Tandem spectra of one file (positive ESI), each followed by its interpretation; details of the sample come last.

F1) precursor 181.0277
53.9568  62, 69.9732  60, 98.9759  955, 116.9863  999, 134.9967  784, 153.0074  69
Reads as inorganic or metal-containing ion. tR 7.6 min.

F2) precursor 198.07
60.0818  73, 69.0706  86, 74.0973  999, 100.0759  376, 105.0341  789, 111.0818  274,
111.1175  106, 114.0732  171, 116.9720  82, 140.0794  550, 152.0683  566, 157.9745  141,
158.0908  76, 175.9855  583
Small ions: 69.0706 C5H9+, 60.0818 C3H10N+. tR 7.6 min.

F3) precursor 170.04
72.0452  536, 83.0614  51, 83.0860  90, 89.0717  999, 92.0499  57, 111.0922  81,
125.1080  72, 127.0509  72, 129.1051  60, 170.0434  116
Small ions: 92.0499 C6H6N+, 83.0614 C4H7N2+. tR 7.9 min.

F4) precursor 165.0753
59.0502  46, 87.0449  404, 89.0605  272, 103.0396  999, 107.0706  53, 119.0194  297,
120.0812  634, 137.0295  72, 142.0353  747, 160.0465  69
Small ions: 107.0706 C4H11O3+, 103.0396 C4H7O3+, 89.0605 C4H9O2+, 87.0449 C4H7O2+. Often a marker: 89.0605 (polyethylene glycol unit); isomers are possible. tR 7.7 min.

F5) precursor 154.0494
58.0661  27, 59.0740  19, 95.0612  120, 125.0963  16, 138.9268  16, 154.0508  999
Small ions: 58.0661 C3H8N+. tR 7.7 min.

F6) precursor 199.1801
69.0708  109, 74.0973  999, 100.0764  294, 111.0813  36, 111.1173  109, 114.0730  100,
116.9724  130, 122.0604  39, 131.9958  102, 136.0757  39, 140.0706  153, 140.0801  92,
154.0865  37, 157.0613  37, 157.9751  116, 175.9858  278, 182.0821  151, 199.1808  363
Small ions: 111.1173 C8H15+, 100.0764 C5H10NO+, 74.0973 C4H12N+, 69.0708 C5H9+. tR 7.7 min.

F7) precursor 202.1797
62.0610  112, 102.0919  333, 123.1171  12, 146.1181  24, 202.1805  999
Small ions: 102.0919 C5H12NO+, 62.0610 C2H8NO+. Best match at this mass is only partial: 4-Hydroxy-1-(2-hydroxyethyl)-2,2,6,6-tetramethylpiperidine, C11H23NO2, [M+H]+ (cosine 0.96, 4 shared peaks). tR 7.6 min.

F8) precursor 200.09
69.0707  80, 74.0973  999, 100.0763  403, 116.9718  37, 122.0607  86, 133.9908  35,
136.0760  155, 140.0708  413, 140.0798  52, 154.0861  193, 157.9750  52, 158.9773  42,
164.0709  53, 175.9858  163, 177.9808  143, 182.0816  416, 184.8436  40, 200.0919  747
Small ions: 100.0763 C5H10NO+, 74.0973 C4H12N+, 69.0707 C5H9+. tR 7.7 min.

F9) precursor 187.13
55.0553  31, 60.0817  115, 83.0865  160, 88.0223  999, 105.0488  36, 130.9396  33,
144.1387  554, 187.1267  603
No annotation. tR 7.9 min.

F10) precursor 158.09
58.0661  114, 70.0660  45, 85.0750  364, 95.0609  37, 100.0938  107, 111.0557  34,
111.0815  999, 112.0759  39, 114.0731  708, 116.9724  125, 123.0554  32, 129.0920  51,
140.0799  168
Small ions: 58.0661 C3H8N+. tR 7.6 min.

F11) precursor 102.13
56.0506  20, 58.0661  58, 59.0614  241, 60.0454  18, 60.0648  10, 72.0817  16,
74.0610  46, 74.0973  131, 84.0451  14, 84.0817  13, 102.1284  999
Small ions: 74.0973 C4H12N+, 72.0817 C4H10N+, 58.0661 C3H8N+. tR 7.9 min.

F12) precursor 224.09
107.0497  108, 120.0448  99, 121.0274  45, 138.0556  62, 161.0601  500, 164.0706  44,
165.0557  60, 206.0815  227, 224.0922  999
No confident match or formula. tR 8.0 min.

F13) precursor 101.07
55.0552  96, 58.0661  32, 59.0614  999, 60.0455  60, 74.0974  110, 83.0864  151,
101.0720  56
Small ions: 59.0614 C2H7N2+, 55.0552 C4H7+. tR 7.9 min.

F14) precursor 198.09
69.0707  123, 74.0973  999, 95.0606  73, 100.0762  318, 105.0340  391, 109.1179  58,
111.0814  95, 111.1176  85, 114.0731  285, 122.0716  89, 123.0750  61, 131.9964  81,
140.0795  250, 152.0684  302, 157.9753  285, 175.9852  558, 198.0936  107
Small ions: 74.0973 C4H12N+, 69.0707 C5H9+. tR 7.6 min.

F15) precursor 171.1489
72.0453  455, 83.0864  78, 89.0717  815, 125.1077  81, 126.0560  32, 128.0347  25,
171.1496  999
Small ions: 125.1077 C7H13N2+, 89.0717 C3H9N2O+, 83.0864 C6H11+, 72.0453 C3H6NO+. tR 7.8 min.

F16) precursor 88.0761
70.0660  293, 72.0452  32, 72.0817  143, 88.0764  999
Small ions: 72.0817 C4H10N+, 72.0452 C3H6NO+, 70.0660 C4H8N+. Often a marker: 70.0660 (proline immonium); isomers are possible. tR 7.7 min.

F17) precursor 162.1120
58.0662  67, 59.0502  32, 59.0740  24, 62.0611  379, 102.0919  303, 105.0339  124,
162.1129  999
Small ions: 102.0919 C5H12NO+, 62.0611 C2H8NO+, 59.0502 C3H7O+, 58.0662 C3H8N+. tR 7.7 min.

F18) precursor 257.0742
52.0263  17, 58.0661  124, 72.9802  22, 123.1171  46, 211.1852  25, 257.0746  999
Small ions: 58.0661 C3H8N+. tR 7.8 min.

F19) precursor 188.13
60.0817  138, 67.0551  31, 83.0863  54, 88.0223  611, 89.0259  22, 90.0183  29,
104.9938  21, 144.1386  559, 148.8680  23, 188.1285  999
Small ions: 83.0863 C6H11+, 67.0551 C5H7+, 60.0817 C3H10N+. tR 7.9 min.

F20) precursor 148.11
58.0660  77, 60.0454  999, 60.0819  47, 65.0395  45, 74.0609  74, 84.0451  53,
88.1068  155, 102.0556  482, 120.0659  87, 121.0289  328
Small ions: 102.0556 C4H8NO2+, 74.0609 C3H8NO+, 60.0454 C2H6NO+, 58.0660 C3H8N+. tR 7.9 min.

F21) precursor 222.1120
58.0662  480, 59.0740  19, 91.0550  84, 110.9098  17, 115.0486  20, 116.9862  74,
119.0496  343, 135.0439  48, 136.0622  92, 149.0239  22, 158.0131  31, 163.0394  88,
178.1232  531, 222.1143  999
Small ions: 91.0550 C7H7+, 58.0662 C3H8N+. Often a marker: 91.0550 (benzyl or tropylium); isomers are possible. tR 7.8 min.

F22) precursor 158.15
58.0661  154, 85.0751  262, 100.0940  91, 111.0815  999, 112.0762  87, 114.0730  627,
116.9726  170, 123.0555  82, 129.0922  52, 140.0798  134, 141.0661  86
Unknown. tR 7.6 min.

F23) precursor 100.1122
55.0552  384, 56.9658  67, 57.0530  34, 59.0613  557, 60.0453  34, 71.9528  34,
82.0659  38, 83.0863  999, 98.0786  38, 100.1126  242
Small ions: 83.0863 C6H11+, 55.0552 C4H7+. tR 7.7 min.

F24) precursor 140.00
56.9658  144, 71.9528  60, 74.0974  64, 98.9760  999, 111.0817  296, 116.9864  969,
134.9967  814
Reads as inorganic or metal-containing ion. tR 7.9 min.

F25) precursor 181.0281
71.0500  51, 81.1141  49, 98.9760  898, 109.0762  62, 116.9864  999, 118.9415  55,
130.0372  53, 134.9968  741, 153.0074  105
Reads as calcium adduct ion (CaC6H9N2O2+). tR 8.0 min.

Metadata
Species: Microbacterium_sp
Acquired on: Q Exactive
Preparation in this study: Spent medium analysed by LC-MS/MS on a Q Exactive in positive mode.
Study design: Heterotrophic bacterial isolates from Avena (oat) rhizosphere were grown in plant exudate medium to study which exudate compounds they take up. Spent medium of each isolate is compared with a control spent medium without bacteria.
Sample: material: spent medium; method: Q Exactive, positive mode, LC-MS/MS; treatment: bacterial isolate incubation in plant exudates; strain: URHA0036
Title: Avena isolates exudates uptake
Keywords: Avena, isolates, exudates, uptake
Repository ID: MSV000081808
